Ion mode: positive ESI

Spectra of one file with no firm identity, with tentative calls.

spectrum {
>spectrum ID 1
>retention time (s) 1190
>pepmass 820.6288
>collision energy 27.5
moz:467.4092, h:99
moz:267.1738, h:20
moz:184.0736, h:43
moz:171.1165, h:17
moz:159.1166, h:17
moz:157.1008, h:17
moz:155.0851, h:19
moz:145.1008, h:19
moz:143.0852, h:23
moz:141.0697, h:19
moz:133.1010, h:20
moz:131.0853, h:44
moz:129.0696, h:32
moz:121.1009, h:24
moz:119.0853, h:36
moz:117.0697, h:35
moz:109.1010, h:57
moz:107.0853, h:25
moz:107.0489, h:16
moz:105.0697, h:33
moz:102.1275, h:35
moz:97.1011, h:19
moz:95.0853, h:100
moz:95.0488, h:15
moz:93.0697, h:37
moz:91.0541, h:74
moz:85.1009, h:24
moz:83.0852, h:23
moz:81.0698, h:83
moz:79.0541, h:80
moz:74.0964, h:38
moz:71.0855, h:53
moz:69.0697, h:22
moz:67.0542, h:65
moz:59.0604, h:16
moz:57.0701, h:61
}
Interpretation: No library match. No confident formula. Small ions: 171.1165 C13H15+, 159.1166 C12H15+, 157.1008 C12H13+, 155.0851 C12H11+, 145.1008 C11H13+, 143.0852 C11H11+, 141.0697 C11H9+, 133.1010 C10H13+, 131.0853 C10H11+, 129.0696 C10H9+, 119.0853 C9H11+, 117.0697 C9H9+, 109.1010 C8H13+, 107.0853 C8H11+, 107.0489 C7H7O+, 105.0697 C8H9+, 102.1275 C6H16N+, 97.1011 C7H13+, 95.0853 C7H11+, 95.0488 C6H7O+, 93.0697 C7H9+, 91.0541 C7H7+, 85.1009 C6H13+, 83.0852 C6H11+, 81.0698 C6H9+, 79.0541 C6H7+, 74.0964 C4H12N+, 71.0855 C5H11+, 69.0697 C5H9+, 67.0542 C5H7+, 59.0604 C2H7N2+, 57.0701 C4H9+. Possible markers: 91.0541 (benzyl or tropylium).

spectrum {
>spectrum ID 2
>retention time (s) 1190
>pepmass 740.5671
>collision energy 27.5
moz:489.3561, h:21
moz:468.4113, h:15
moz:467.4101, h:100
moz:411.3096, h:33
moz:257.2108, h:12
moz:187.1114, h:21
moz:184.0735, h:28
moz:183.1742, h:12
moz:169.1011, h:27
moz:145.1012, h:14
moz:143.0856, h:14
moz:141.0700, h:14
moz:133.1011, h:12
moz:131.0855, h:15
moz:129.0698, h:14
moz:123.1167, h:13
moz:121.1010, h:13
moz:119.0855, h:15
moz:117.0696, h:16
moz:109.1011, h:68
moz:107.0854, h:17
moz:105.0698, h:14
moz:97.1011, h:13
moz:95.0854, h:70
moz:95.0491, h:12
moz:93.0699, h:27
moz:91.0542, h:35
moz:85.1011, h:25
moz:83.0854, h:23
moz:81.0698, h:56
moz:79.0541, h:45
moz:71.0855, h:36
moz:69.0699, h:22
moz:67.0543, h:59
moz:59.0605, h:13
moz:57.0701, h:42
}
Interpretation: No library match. Ranked ion formulas (unconfirmed): C42H78NO9+ (score 0.86, explains 92%). The first would be C42H77NO9 as [M+H]+. Under C42H78NO9+: peaks explained: 467.4101 C29H55O4+, 411.3096 C24H43O5+, 257.2108 C15H29O3+, 187.1114 C13H15O+, 183.1742 C12H23O+, 169.1011 C13H13+, 145.1012 C11H13+, 143.0856 C11H11+, 141.0700 C11H9+, 133.1011 C10H13+, 131.0855 C10H11+, 129.0698 C10H9+, 119.0855 C9H11+, 117.0696 C9H9+, 109.1011 C8H13+, 107.0854 C8H11+, 105.0698 C8H9+, 97.1011 C7H13+, 95.0854 C7H11+, 95.0491 C6H7O+, 93.0699 C7H9+, 91.0542 C7H7+, 85.1011 C6H13+, 83.0854 C6H11+, 81.0698 C6H9+, 79.0541 C6H7+, 71.0855 C5H11+, 69.0699 C5H9+, 67.0543 C5H7+, 57.0701 C4H9+.

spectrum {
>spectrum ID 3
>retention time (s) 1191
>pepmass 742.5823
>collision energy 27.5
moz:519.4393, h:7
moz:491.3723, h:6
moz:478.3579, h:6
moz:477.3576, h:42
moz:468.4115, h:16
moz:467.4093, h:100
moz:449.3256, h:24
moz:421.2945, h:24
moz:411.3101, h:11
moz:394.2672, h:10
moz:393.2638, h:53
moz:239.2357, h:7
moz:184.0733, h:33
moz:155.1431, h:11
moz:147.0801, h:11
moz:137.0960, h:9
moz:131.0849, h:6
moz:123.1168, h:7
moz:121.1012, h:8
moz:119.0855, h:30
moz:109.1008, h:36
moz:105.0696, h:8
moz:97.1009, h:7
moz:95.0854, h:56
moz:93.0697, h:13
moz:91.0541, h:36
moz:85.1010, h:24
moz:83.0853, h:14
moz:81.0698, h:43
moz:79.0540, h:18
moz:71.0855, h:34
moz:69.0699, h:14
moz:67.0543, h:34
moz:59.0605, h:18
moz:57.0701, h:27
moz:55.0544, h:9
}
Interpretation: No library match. No confident formula. Small ions: 155.1431 C10H19O+, 137.0960 C9H13O+, 131.0849 C10H11+, 119.0855 C9H11+, 109.1008 C8H13+, 105.0696 C8H9+, 97.1009 C7H13+, 95.0854 C7H11+, 93.0697 C7H9+, 91.0541 C7H7+, 85.1010 C6H13+, 83.0853 C6H11+, 81.0698 C6H9+, 79.0540 C6H7+, 71.0855 C5H11+, 69.0699 C5H9+, 67.0543 C5H7+, 59.0605 C2H7N2+, 57.0701 C4H9+, 55.0544 C4H7+. Possible markers: 91.0541 (benzyl or tropylium).

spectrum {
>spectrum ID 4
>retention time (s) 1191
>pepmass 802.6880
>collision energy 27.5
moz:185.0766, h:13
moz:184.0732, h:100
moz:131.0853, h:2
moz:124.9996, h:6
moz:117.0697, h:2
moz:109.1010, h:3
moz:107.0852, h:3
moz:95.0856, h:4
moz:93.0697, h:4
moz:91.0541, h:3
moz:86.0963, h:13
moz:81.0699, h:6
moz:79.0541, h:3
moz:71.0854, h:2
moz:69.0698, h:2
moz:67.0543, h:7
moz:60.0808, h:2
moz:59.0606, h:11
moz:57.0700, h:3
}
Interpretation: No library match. No confident formula. Small ions: 86.0963 C5H12N+, 81.0699 C6H9+, 67.0543 C5H7+, 59.0606 C2H7N2+.

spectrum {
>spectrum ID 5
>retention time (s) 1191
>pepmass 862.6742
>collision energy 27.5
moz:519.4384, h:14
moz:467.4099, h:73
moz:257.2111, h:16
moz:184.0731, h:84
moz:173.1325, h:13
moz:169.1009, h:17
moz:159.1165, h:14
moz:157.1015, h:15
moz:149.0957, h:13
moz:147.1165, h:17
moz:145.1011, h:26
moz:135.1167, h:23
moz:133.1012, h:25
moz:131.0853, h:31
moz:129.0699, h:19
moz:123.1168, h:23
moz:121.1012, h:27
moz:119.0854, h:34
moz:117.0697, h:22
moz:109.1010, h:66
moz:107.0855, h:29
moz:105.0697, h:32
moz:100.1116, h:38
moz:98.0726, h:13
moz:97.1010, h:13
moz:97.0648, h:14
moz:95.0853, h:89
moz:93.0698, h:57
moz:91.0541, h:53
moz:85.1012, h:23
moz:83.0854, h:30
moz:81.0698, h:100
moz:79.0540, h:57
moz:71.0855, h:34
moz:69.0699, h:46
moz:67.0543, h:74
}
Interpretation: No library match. No confident formula. Small ions: 173.1325 C13H17+, 169.1009 C13H13+, 159.1165 C12H15+, 149.0957 C10H13O+, 147.1165 C11H15+, 145.1011 C11H13+, 135.1167 C10H15+, 133.1012 C10H13+, 131.0853 C10H11+, 129.0699 C10H9+, 119.0854 C9H11+, 117.0697 C9H9+, 109.1010 C8H13+, 107.0855 C8H11+, 105.0697 C8H9+, 100.1116 C6H14N+, 97.1010 C7H13+, 97.0648 C6H9O+, 95.0853 C7H11+, 93.0698 C7H9+, 91.0541 C7H7+, 85.1012 C6H13+, 83.0854 C6H11+, 81.0698 C6H9+, 79.0540 C6H7+, 71.0855 C5H11+, 69.0699 C5H9+, 67.0543 C5H7+. Possible markers: 91.0541 (benzyl or tropylium).

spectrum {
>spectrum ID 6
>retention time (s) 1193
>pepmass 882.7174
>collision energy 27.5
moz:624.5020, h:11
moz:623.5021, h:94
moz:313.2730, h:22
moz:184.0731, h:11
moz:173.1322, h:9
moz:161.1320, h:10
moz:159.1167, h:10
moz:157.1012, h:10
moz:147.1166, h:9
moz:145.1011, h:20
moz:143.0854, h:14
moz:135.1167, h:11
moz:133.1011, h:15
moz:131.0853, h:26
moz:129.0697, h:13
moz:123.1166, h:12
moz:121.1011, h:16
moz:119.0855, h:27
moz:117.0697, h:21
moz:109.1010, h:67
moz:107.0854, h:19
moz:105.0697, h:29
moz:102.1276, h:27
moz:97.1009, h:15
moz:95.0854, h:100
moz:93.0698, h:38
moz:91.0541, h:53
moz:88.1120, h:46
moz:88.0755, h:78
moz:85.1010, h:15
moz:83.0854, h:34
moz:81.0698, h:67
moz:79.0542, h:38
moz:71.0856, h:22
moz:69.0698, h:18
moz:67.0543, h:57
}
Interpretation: Ion formula probably C55H96NO7+. Another ion of the same compound would help confirm this.
Peak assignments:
  67.0543 C5H7+
  69.0698 C5H9+
  71.0856 C5H11+
  79.0542 C6H7+
  81.0698 C6H9+
  83.0854 C6H11+
  85.1010 C6H13+
  88.0755 C4H10NO+
  88.1120 C5H14N+
  91.0541 C7H7+
  93.0698 C7H9+
  95.0854 C7H11+
  97.1009 C7H13+
  102.1276 C6H16N+
  105.0697 C8H9+
  107.0854 C8H11+
  109.1010 C8H13+
  117.0697 C9H9+
  119.0855 C9H11+
  129.0697 C10H9+
  131.0853 C10H11+
  133.1011 C10H13+
  135.1167 C10H15+
  143.0854 C11H11+
  145.1011 C11H13+
  147.1166 C11H15+
  157.1012 C12H13+
  159.1167 C12H15+
  161.1320 C12H17+
  173.1322 C13H17+
  313.2730 C19H37O3+
  623.5021 C41H67O4+

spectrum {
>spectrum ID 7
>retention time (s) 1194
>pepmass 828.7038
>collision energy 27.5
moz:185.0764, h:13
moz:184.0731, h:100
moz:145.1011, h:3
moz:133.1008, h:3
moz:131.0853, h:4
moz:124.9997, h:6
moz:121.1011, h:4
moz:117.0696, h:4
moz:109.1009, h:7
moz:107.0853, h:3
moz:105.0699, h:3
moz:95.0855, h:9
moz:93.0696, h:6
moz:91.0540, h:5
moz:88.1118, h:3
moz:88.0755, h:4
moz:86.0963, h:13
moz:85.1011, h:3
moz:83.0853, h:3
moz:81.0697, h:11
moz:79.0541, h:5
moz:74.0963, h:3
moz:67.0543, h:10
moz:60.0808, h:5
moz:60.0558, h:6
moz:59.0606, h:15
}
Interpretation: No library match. No confident formula. Small ions: 109.1009 C8H13+, 95.0855 C7H11+, 93.0696 C7H9+, 91.0540 C7H7+, 86.0963 C5H12N+, 81.0697 C6H9+, 67.0543 C5H7+, 60.0808 C3H10N+, 59.0606 C2H7N2+.

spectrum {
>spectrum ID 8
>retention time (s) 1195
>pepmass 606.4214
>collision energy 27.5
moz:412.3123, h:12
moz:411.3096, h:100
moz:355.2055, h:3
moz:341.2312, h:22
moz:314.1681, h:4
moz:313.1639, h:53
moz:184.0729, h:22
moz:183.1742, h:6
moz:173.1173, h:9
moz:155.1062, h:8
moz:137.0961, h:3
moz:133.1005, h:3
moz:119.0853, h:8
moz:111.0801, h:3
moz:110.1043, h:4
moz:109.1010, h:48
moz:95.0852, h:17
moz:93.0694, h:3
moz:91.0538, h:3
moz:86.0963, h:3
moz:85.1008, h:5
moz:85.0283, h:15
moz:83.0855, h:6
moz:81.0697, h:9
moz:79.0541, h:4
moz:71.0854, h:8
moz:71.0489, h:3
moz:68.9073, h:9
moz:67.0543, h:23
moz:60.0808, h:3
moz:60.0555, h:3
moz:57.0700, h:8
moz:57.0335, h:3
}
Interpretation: Ion formula probably C32H56N5O6+.
Peak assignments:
  57.0700 C4H9+
  67.0543 C5H7+
  71.0854 C5H11+
  79.0541 C6H7+
  81.0697 C6H9+
  83.0855 C6H11+
  85.0283 C4H5O2+
  85.1008 C6H13+
  95.0852 C7H11+
  109.1010 C8H13+
  119.0853 C9H11+
  155.1062 C9H15O2+
  173.1173 C9H17O3+
  183.1742 C12H23O+
  313.1639 C16H25O6+
  341.2312 C19H33O5+
  411.3096 C24H43O5+

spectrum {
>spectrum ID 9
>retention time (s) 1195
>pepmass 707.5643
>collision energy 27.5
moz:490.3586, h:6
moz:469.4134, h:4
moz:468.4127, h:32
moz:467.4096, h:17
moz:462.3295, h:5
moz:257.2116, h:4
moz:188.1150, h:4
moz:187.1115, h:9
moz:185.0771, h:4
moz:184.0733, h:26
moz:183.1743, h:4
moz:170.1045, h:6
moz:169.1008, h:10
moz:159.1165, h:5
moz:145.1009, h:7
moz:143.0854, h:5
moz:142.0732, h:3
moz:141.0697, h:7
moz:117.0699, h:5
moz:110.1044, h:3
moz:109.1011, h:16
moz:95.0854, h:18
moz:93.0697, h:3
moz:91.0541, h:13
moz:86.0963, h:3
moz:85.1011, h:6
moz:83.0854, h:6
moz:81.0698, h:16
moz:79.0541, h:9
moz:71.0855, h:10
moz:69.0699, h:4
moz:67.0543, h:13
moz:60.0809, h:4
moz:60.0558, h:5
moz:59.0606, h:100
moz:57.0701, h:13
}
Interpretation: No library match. No confident formula. Small ions: 169.1008 C13H13+, 159.1165 C12H15+, 145.1009 C11H13+, 143.0854 C11H11+, 141.0697 C11H9+, 109.1011 C8H13+, 95.0854 C7H11+, 91.0541 C7H7+, 85.1011 C6H13+, 83.0854 C6H11+, 81.0698 C6H9+, 79.0541 C6H7+, 71.0855 C5H11+, 67.0543 C5H7+, 59.0606 C2H7N2+, 57.0701 C4H9+.

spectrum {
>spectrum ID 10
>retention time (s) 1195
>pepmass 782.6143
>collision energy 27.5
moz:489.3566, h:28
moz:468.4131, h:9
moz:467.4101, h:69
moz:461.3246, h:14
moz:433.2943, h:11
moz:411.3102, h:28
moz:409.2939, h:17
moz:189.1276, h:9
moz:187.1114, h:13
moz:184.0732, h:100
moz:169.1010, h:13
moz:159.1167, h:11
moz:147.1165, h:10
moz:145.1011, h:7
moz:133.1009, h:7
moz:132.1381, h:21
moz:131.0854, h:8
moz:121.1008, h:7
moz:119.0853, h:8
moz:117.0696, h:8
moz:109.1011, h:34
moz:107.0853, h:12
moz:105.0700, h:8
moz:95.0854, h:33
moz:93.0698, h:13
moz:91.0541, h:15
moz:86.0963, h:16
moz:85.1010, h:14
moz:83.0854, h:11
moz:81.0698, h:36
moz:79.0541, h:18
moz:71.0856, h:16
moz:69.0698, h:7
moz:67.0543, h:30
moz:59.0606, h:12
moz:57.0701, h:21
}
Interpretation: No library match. No confident formula. Small ions: 169.1010 C13H13+, 159.1167 C12H15+, 147.1165 C11H15+, 145.1011 C11H13+, 133.1009 C10H13+, 132.1381 C7H18NO+, 131.0854 C10H11+, 119.0853 C9H11+, 117.0696 C9H9+, 109.1011 C8H13+, 107.0853 C8H11+, 105.0700 C8H9+, 95.0854 C7H11+, 93.0698 C7H9+, 91.0541 C7H7+, 86.0963 C5H12N+, 85.1010 C6H13+, 83.0854 C6H11+, 81.0698 C6H9+, 79.0541 C6H7+, 71.0856 C5H11+, 69.0698 C5H9+, 67.0543 C5H7+, 59.0606 C2H7N2+, 57.0701 C4H9+.

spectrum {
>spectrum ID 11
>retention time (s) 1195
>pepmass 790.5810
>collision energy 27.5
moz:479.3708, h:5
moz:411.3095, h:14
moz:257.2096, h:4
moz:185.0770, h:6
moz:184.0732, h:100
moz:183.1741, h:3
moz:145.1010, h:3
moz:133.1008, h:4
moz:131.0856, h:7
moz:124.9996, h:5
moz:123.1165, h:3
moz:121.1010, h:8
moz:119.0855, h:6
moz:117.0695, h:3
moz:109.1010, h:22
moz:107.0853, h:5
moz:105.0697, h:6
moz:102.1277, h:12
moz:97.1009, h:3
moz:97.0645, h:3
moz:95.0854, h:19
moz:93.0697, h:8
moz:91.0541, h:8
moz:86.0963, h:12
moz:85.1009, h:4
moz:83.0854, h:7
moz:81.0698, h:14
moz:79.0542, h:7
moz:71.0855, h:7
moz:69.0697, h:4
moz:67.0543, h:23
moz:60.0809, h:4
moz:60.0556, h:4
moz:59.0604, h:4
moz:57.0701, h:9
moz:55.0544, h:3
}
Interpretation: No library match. No confident formula. Small ions: 131.0856 C10H11+, 119.0855 C9H11+, 109.1010 C8H13+, 105.0697 C8H9+, 102.1277 C6H16N+, 95.0854 C7H11+, 93.0697 C7H9+, 91.0541 C7H7+, 86.0963 C5H12N+, 83.0854 C6H11+, 81.0698 C6H9+, 79.0542 C6H7+, 71.0855 C5H11+, 67.0543 C5H7+, 57.0701 C4H9+.

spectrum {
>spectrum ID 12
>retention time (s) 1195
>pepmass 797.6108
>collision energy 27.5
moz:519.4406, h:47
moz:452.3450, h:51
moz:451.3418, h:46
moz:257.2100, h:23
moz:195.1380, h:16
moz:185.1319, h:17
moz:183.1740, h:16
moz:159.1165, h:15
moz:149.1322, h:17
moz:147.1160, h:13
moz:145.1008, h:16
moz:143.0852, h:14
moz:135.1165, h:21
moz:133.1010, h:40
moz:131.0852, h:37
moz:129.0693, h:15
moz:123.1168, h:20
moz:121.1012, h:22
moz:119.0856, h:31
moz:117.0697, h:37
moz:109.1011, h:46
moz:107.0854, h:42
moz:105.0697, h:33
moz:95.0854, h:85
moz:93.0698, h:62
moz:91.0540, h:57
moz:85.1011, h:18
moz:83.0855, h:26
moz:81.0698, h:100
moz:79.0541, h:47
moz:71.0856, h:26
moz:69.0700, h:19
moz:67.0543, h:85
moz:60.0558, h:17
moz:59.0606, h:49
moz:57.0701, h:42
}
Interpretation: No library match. No confident formula. Small ions: 159.1165 C12H15+, 149.1322 C11H17+, 145.1008 C11H13+, 143.0852 C11H11+, 135.1165 C10H15+, 133.1010 C10H13+, 131.0852 C10H11+, 129.0693 C10H9+, 119.0856 C9H11+, 117.0697 C9H9+, 109.1011 C8H13+, 107.0854 C8H11+, 105.0697 C8H9+, 95.0854 C7H11+, 93.0698 C7H9+, 91.0540 C7H7+, 85.1011 C6H13+, 83.0855 C6H11+, 81.0698 C6H9+, 79.0541 C6H7+, 71.0856 C5H11+, 69.0700 C5H9+, 67.0543 C5H7+, 59.0606 C2H7N2+, 57.0701 C4H9+. Possible markers: 91.0540 (benzyl or tropylium).

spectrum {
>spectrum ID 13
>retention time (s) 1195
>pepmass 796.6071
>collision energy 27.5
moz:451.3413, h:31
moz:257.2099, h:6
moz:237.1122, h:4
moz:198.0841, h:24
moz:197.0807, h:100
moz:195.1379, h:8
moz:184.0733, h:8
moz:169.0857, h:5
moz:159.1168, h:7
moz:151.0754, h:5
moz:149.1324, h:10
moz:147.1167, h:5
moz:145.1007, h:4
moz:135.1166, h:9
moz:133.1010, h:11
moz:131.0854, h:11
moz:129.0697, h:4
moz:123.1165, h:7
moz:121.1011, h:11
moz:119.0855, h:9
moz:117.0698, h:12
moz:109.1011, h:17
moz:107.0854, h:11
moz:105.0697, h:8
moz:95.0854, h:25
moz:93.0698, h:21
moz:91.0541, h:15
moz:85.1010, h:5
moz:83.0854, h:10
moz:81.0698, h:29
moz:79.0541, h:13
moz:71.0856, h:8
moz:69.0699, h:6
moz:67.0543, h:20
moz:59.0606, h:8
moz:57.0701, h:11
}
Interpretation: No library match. No confident formula. Small ions: 169.0857 C9H13O3+, 159.1168 C12H15+, 151.0754 C9H11O2+, 149.1324 C11H17+, 147.1167 C11H15+, 135.1166 C10H15+, 133.1010 C10H13+, 131.0854 C10H11+, 119.0855 C9H11+, 117.0698 C9H9+, 109.1011 C8H13+, 107.0854 C8H11+, 105.0697 C8H9+, 95.0854 C7H11+, 93.0698 C7H9+, 91.0541 C7H7+, 85.1010 C6H13+, 83.0854 C6H11+, 81.0698 C6H9+, 79.0541 C6H7+, 71.0856 C5H11+, 69.0699 C5H9+, 67.0543 C5H7+, 59.0606 C2H7N2+, 57.0701 C4H9+. Possible markers: 91.0541 (benzyl or tropylium).

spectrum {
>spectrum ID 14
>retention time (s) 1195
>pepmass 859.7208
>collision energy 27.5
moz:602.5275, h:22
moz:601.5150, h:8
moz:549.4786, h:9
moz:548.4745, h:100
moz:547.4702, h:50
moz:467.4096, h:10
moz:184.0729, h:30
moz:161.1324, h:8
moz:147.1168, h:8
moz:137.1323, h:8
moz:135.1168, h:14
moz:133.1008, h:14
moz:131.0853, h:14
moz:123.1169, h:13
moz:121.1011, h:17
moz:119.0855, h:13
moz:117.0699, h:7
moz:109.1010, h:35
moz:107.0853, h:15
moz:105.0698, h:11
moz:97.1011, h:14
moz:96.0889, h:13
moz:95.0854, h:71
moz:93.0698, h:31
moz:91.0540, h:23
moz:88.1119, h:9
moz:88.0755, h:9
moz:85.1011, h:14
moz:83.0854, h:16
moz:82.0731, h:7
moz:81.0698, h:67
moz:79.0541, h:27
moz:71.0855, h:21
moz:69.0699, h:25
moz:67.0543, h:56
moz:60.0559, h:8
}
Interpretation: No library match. No confident formula. Small ions: 161.1324 C12H17+, 147.1168 C11H15+, 137.1323 C10H17+, 135.1168 C10H15+, 133.1008 C10H13+, 131.0853 C10H11+, 119.0855 C9H11+, 117.0699 C9H9+, 109.1010 C8H13+, 107.0853 C8H11+, 105.0698 C8H9+, 97.1011 C7H13+, 95.0854 C7H11+, 93.0698 C7H9+, 91.0540 C7H7+, 88.1119 C5H14N+, 88.0755 C4H10NO+, 85.1011 C6H13+, 83.0854 C6H11+, 81.0698 C6H9+, 79.0541 C6H7+, 71.0855 C5H11+, 69.0699 C5H9+, 67.0543 C5H7+. Possible markers: 91.0540 (benzyl or tropylium).

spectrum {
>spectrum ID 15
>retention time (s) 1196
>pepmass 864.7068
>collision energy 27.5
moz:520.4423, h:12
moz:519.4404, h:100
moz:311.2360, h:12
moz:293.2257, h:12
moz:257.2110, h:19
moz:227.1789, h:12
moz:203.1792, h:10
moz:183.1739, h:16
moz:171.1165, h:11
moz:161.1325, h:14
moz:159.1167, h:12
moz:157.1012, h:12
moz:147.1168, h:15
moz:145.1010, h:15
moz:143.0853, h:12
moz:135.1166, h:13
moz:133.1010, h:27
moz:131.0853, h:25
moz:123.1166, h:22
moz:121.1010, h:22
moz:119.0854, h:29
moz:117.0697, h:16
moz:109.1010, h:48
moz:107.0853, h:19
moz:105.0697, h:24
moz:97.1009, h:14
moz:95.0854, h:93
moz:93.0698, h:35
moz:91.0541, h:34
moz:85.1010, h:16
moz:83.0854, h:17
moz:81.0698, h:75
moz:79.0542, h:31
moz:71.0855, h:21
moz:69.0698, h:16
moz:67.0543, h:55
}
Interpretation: Ion formula probably C55H94NO6+.
Peak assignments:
  67.0543 C5H7+
  69.0698 C5H9+
  71.0855 C5H11+
  79.0542 C6H7+
  81.0698 C6H9+
  83.0854 C6H11+
  85.1010 C6H13+
  91.0541 C7H7+
  93.0698 C7H9+
  95.0854 C7H11+
  97.1009 C7H13+
  105.0697 C8H9+
  107.0853 C8H11+
  109.1010 C8H13+
  117.0697 C9H9+
  119.0854 C9H11+
  131.0853 C10H11+
  133.1010 C10H13+
  135.1166 C10H15+
  143.0853 C11H11+
  145.1010 C11H13+
  147.1168 C11H15+
  157.1012 C12H13+
  159.1167 C12H15+
  161.1325 C12H17+
  171.1165 C13H15+
  183.1739 C12H23O+
  203.1792 C15H23+
  227.1789 C17H23+
  257.2110 C15H29O3+
  293.2257 C22H29+
  311.2360 C22H31O+
  519.4404 C33H59O4+
